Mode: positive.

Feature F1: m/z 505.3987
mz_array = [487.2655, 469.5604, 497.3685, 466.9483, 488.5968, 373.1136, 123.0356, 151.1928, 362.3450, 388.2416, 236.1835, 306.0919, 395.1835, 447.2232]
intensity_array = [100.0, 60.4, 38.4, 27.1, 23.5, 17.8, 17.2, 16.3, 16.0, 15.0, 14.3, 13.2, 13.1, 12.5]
Ion formula probably C30H53N2O4+. A better scan would help confirm this. Much of the strong signal is not assigned to this ion. Retention time: 926 s.

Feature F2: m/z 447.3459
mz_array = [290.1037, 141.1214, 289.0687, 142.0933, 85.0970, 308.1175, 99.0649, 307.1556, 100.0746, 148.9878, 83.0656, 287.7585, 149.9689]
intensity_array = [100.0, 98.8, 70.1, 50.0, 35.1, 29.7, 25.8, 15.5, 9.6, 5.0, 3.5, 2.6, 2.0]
Ion formula probably C28H47O4+. A better scan would help confirm this. Much of the strong signal is not assigned to this ion. Retention time: 933 s.

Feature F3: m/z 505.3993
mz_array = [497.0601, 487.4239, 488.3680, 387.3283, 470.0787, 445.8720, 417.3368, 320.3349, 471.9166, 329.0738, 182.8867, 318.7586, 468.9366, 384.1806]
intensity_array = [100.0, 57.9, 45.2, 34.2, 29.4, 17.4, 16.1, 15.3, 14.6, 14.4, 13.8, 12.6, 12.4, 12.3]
Ion formula probably C30H53N2O4+. A better scan would help confirm this. Much of the strong signal is not assigned to this ion. Retention time: 936 s.

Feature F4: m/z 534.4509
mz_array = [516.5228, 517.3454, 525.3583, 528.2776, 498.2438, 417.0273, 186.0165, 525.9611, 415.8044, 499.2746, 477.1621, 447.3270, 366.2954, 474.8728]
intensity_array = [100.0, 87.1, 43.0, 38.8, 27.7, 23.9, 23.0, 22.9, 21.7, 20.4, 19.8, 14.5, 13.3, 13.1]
Ion formula probably C33H60NO4+. A better scan would help confirm this. Much of the strong signal is not assigned to this ion. Retention time: 937 s.

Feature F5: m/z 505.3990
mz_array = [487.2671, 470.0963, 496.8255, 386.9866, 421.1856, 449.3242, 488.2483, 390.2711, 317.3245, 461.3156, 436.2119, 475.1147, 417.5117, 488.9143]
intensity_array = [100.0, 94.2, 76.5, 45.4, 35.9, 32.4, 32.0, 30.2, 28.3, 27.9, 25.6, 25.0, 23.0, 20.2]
Ion formula probably C30H53N2O4+. A better scan would help confirm this. Much of the strong signal is not assigned to this ion. Retention time: 946 s.

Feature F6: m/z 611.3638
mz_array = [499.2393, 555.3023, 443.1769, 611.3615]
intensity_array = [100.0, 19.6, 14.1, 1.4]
Ion formula probably C40H52O3P+. Class: Benzene and substituted derivatives. Confidence 0.66. Retention time: 953 s.
Annotated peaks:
- 611.3615 = precursor
- 555.3023 = C36H44O3P+ (loss of C4H8)
- 499.2393 = C32H36O3P+ (loss of C8H16)
- 443.1769 = C28H28O3P+ (loss of C12H24)
Structure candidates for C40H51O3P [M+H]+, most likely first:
- CC(C)(C)c1ccc(OP(Oc2ccc(-c3ccccc3)cc2)Oc2ccc(C(C)(C)C)cc2C(C)(C)C)c(C(C)(C)C)c1 (in silico) (10%)
- not listed (90%)

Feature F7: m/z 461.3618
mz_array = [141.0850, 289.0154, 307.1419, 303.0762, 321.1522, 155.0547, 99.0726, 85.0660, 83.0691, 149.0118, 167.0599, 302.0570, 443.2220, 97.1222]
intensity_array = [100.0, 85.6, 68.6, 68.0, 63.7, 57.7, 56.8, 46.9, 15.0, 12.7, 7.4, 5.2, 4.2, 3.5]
The ion is C29H49O4+. A better scan would help confirm this. Much of the strong signal is not assigned to this ion. Retention time: 959 s.

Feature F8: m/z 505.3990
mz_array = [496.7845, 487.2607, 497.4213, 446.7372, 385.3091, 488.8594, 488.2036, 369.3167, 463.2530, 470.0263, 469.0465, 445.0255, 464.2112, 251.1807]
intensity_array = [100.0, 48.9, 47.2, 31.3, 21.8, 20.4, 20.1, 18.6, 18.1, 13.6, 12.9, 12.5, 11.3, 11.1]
Ion formula probably C30H53N2O4+. A better scan would help confirm this. Much of the strong signal is not assigned to this ion. Retention time: 966 s.

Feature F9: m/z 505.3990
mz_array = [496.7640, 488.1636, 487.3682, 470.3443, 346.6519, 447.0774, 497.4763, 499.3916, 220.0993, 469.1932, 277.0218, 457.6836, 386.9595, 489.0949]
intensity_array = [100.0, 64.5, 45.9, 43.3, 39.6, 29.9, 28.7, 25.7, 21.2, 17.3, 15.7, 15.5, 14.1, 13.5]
Ion formula probably C30H53N2O4+. A better scan would help confirm this. Much of the strong signal is not assigned to this ion. Retention time: 975 s.

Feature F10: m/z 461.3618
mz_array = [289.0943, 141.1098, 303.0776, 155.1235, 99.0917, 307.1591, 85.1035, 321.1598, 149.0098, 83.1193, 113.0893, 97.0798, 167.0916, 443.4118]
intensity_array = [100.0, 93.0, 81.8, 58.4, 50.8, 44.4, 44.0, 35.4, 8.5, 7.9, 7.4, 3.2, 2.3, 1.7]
The ion is C29H49O4+. A better scan would help confirm this. Much of the strong signal is not assigned to this ion. Retention time: 978 s.

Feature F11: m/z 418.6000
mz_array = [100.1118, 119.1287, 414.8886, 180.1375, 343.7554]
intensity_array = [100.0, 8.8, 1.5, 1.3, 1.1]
Low-mass fragments fit 119.1287 C4H15N4+, 100.1118 C6H14N+. Retention time: 982 s.

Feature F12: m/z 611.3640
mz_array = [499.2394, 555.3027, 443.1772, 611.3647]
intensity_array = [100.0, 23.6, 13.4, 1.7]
Ion formula probably C40H52O3P+. Class: Benzene and substituted derivatives. Confidence 0.66. Retention time: 983 s.
Annotated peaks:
- 611.3647 = precursor
- 555.3027 = C36H44O3P+ (loss of C4H8)
- 499.2394 = C32H36O3P+ (loss of C8H16)
- 443.1772 = C28H28O3P+ (loss of C12H24)
Structure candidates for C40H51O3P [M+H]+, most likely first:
- CC(C)(C)c1ccc(OP(Oc2ccc(-c3ccccc3)cc2)Oc2ccc(C(C)(C)C)cc2C(C)(C)C)c(C(C)(C)C)c1 (in silico) (10%)
- not listed (90%)

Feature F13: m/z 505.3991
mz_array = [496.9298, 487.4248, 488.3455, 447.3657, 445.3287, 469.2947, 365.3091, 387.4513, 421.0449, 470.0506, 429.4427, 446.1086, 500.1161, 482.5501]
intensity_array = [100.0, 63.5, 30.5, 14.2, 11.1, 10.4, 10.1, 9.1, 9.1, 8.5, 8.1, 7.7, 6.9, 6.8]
Ion formula probably C30H53N2O4+. A better scan would help confirm this. Much of the strong signal is not assigned to this ion. Retention time: 985 s.

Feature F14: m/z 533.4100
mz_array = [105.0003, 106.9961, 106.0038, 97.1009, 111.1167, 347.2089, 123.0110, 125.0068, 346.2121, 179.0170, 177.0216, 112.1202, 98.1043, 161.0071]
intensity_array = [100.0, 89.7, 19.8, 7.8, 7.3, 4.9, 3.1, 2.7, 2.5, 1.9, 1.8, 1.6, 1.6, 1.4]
Low-mass fragments fit 111.1167 C8H15+, 97.1009 C7H13+. Retention time: 993 s.

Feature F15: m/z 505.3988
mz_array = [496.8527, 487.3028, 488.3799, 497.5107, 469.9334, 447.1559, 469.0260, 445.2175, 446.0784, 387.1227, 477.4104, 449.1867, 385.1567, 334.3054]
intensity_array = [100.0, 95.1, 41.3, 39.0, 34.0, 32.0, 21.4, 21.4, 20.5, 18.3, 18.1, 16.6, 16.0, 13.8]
Ion formula probably C30H53N2O4+. A better scan would help confirm this. Much of the strong signal is not assigned to this ion. Retention time: 999 s.

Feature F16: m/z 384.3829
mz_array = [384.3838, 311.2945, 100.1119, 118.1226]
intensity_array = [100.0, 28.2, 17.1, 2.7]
Tentatively Diethylaminoethyl stearate, CCCCCCCCCCCCCCCCCC(=O)OCCN(CC)CC or a related isomer (C24H49NO2, [M+H]+). Class: Fatty Acyls. Confidence 0.53. Retention time: 1002 s.
Annotated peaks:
- 384.3838 = precursor
- 311.2945 = C20H39O2+ (loss of C4H11N)
- 118.1226 = C6H16NO+
- 100.1119 = C6H14N+
Structure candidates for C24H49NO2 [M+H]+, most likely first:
- Diethylaminoethyl stearate, CCCCCCCCCCCCCCCCCC(=O)OCCN(CC)CC (53%)
- not listed (47%)

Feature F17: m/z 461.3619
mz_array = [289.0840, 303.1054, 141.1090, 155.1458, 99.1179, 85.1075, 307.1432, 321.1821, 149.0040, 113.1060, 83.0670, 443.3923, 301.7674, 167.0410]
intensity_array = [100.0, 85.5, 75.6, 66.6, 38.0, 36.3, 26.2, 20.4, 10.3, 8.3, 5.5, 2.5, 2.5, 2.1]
The ion is C29H49O4+. A better scan would help confirm this. Much of the strong signal is not assigned to this ion. Retention time: 1003 s.

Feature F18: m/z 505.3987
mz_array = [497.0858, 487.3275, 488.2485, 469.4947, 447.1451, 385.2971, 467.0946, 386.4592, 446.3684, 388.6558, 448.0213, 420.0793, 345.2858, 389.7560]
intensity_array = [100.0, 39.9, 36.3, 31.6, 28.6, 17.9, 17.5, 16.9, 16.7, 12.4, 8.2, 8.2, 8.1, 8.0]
Ion formula probably C30H53N2O4+. A better scan would help confirm this. Much of the strong signal is not assigned to this ion. Retention time: 1018 s.

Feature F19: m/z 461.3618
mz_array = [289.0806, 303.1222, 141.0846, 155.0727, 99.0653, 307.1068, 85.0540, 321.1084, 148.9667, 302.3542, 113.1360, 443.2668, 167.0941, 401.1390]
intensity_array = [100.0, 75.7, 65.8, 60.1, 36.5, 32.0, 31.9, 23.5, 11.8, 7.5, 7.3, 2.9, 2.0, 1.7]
The ion is C29H49O4+. A better scan would help confirm this. Much of the strong signal is not assigned to this ion. Retention time: 1025 s.

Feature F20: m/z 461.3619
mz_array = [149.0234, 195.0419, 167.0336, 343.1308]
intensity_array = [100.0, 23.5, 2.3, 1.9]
C29H49O4+; most likely C29H48O4 as [M+H]+. No structure assigned. Class: Benzene and substituted derivatives. Confidence 0.91. Retention time: 1035 s.
Annotated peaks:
- 149.0234 = C8H5O3+
Structure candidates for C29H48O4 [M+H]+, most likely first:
- 1-O-decyl 2-O-undecyl benzene-1,2-dicarboxylate, CCCCCCCCCCCOC(=O)c1ccccc1C(=O)OCCCCCCCCCC (21%)
- 2-O-heptan-2-yl 1-O-tetradecyl benzene-1,2-dicarboxylate, CCCCCCCCCCCCCCOC(=O)c1ccccc1C(=O)OC(C)CCCCC (6%)
- 2-henicosoxycarbonylbenzoic acid, CCCCCCCCCCCCCCCCCCCCCOC(=O)c1ccccc1C(=O)O (5%)
- not listed (68%)

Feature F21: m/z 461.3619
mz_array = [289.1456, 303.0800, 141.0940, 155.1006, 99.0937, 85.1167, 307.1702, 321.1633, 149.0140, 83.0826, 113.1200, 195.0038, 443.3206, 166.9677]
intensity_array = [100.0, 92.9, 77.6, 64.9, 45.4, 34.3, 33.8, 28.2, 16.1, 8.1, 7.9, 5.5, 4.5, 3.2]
Ion formula probably C29H49O4+. A better scan would help confirm this. Much of the strong signal is not assigned to this ion. Retention time: 1036 s.

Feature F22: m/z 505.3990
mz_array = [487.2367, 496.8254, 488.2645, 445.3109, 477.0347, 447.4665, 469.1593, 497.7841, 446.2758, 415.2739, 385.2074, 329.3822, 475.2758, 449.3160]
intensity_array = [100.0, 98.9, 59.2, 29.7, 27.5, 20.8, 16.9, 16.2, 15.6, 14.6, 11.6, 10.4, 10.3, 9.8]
Ion formula probably C30H53N2O4+. A better scan would help confirm this. Much of the strong signal is not assigned to this ion. Retention time: 1039 s.

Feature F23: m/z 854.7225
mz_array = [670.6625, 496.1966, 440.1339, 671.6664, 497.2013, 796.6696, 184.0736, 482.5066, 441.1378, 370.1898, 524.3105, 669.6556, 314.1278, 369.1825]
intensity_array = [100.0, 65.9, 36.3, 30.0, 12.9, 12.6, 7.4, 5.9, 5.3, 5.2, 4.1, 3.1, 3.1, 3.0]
Ion formula probably C54H96NO6+. A better scan would help confirm this. Retention time: 1039 s.

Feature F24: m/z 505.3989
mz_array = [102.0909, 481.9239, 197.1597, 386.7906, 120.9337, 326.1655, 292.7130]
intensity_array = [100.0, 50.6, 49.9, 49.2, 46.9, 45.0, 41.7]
Ion formula probably C30H53N2O4+. A better scan would help confirm this. Retention time: 1048 s.

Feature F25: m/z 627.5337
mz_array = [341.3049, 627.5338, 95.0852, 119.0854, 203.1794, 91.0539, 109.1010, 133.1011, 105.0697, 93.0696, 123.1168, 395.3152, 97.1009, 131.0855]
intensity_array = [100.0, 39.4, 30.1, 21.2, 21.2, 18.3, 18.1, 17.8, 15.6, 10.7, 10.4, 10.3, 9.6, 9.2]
Ion formula probably C41H71O4+. Retention time: 1049 s.
Annotated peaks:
- 627.5338 = precursor
- 395.3152 = C24H43O4+
- 341.3049 = C21H41O3+
- 203.1794 = C15H23+
- 133.1011 = C10H13+
- 131.0855 = C10H11+
- 123.1168 = C9H15+
- 119.0854 = C9H11+
- 109.1010 = C8H13+
- 105.0697 = C8H9+
- 97.1009 = C7H13+
- 95.0852 = C7H11+
- 93.0696 = C7H9+
- 91.0539 = C7H7+

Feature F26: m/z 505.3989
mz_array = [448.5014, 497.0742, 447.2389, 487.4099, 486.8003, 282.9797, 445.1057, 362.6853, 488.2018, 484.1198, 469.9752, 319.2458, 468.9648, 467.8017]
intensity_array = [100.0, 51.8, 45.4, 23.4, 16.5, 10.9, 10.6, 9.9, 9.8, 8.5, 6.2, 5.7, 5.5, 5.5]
Ion formula probably C30H53N2O4+. A better scan would help confirm this. Retention time: 1057 s.

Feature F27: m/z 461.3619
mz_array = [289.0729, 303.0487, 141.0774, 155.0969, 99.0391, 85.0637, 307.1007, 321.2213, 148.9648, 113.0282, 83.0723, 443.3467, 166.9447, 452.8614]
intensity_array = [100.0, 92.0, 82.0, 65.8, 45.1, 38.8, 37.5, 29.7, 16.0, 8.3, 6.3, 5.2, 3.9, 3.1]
The ion is C29H49O4+. A better scan would help confirm this. Much of the strong signal is not assigned to this ion. Retention time: 1061 s.

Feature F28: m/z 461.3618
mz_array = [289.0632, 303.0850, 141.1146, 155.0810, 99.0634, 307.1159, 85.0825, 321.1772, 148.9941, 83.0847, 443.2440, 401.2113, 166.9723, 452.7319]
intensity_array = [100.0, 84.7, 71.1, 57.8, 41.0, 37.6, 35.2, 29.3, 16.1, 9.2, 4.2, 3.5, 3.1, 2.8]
Ion formula probably C29H49O4+. A better scan would help confirm this. Much of the strong signal is not assigned to this ion. Retention time: 1072 s.

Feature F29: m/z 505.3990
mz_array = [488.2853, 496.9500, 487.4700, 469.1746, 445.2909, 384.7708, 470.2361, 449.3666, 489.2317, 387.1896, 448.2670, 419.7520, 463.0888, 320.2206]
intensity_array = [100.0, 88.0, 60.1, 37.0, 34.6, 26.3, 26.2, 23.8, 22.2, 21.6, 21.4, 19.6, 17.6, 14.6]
Ion formula probably C30H53N2O4+. A better scan would help confirm this. Much of the strong signal is not assigned to this ion. Retention time: 1078 s.

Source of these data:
Acquired on: LTQ Velos ETD
Sample: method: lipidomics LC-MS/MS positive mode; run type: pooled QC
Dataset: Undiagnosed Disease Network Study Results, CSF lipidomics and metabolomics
